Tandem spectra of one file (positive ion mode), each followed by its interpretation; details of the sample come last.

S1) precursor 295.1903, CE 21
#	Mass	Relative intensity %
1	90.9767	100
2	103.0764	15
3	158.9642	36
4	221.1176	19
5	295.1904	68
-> Tentative composition C17H27O4+. This ion alone may not settle the call. The spectrum may be mixed. It comes off at 31 s.

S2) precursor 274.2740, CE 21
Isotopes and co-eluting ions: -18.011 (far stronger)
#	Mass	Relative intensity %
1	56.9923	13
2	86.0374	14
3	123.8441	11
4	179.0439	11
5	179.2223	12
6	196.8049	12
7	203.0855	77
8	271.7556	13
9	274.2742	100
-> Tentative composition C16H36NO2+. Much of the strong signal is not assigned to this ion. It comes off at 40 s.

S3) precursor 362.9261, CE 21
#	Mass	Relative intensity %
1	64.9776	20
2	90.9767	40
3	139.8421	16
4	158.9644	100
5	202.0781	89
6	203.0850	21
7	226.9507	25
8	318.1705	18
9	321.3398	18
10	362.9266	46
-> Probably not a sample metabolite as such: salt cluster ion, C5H5O10Na6+. It comes off at 33 s.

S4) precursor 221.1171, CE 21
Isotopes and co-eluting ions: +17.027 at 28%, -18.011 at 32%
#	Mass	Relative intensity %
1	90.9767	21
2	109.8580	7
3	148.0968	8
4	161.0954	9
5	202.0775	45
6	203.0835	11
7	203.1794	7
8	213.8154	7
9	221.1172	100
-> Tentative composition C13H17O3+. Possibly formed in the source. It comes off at 32 s.

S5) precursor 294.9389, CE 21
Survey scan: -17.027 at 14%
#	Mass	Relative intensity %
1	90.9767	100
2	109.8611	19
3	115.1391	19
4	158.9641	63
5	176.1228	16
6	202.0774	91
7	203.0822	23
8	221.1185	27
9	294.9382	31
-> Probably not a sample metabolite as such: salt cluster ion, C4O4F6Na3+. It comes off at 32 s.

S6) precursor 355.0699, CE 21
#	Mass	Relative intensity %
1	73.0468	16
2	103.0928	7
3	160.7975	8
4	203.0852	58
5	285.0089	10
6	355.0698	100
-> Likely siloxane background ion. A better scan would help confirm this. It comes off at 30 s.

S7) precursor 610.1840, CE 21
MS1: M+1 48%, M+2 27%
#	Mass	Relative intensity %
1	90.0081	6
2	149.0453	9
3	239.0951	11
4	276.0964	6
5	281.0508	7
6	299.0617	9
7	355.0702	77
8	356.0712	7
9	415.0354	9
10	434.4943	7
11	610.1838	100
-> Likely siloxane background ion. It comes off at 27 s.

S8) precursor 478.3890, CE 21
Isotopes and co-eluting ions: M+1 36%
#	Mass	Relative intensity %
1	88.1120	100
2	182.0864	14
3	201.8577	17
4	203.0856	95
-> Tentative composition C29H52NO4+. It comes off at 38 s.

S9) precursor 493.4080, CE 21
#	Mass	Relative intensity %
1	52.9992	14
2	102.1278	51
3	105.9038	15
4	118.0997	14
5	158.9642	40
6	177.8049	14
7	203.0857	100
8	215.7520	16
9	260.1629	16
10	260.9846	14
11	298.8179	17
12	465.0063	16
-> Tentative composition C30H54NO4+. The selected precursor is its M+1 isotope peak. It comes off at 30 s.

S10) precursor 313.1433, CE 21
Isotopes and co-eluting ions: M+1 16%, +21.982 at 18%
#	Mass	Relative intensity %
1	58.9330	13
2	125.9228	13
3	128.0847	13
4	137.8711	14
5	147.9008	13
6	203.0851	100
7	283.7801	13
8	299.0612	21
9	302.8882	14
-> Tentative composition C19H21O4+. Much of the strong signal is not assigned to this ion. It comes off at 39 s.

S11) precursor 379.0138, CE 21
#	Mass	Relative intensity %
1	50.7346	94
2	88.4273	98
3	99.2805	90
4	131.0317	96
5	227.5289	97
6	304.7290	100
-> Likely inorganic or metal-containing ion. A better scan would help confirm this. The spectrum may be mixed. It comes off at 36 s.

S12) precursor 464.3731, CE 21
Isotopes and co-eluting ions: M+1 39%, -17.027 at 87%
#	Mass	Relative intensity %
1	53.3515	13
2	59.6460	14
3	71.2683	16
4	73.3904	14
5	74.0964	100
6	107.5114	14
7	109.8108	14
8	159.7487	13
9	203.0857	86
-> Tentative composition C28H50NO4+. It comes off at 38 s.

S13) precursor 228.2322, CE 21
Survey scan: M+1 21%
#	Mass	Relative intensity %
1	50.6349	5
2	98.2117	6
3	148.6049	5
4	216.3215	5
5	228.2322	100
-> Tentative composition C14H30NO+. A better scan would help confirm this. It comes off at 36 s.

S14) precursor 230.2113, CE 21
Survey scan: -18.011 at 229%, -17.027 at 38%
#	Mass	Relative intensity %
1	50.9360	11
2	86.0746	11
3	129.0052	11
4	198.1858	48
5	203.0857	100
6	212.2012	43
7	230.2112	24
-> Tentative composition C13H28NO2+. It comes off at 39 s.

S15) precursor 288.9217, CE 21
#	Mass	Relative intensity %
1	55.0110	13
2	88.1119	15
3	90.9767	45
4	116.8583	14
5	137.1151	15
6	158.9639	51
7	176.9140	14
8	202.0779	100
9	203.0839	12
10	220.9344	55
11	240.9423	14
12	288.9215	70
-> Likely inorganic or metal-containing ion. It comes off at 32 s.

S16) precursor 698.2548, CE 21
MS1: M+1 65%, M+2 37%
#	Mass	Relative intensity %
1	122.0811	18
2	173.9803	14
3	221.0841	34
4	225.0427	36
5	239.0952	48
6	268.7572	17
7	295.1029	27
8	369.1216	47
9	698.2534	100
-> Likely siloxane background ion. A better scan would help confirm this. It comes off at 35 s.

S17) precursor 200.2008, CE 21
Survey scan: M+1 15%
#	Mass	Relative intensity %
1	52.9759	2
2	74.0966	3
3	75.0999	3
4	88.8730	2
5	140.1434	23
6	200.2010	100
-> Ion C12H26NO+, likely [M+H]+ of C12H25NO; structure open. It comes off at 32 s.
Peak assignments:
  74.0966: C4H12N+
  140.1434: C9H18N+ loss of C3H8O
  200.2010: C12H26NO+ precursor

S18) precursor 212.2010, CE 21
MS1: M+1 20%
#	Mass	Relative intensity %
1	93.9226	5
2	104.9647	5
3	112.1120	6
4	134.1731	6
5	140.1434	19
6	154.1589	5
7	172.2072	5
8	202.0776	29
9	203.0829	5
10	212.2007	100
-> Tentative composition C13H26NO+. It comes off at 31 s.

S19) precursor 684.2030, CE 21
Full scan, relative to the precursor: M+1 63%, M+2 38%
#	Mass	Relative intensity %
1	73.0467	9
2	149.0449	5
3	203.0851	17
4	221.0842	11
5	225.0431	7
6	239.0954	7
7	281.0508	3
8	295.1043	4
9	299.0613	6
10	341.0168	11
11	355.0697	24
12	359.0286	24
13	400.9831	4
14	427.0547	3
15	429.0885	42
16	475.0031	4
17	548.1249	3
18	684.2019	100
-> Likely siloxane background ion. It comes off at 28 s.

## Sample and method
Organism: Homo sapiens; human cytomegalovirus
Acquired on: Thermo Orbitrap Exploris 240
Method: positive mode, reversed phase C18
Time: 72 hours post infection
Strain: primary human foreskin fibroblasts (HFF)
Material: cultured primary fibroblast cells
Treatment: HCMV infection with vehicle (water)
This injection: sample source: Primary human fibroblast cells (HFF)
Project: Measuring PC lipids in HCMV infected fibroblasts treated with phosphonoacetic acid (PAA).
